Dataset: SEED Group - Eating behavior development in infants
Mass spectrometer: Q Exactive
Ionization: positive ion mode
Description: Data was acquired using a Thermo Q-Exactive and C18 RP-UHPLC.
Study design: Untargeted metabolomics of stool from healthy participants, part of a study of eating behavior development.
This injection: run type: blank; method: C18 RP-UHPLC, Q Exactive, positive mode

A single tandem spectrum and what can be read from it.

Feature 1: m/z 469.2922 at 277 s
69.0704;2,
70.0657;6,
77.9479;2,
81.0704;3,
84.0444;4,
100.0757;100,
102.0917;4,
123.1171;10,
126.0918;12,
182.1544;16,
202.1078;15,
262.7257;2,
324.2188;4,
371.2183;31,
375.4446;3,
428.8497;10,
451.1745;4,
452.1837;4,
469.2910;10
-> Ion formula probably C27H42NaO5+. Another ion of the same compound would help confirm this. Some main peaks are unassigned, so the spectrum may be mixed.
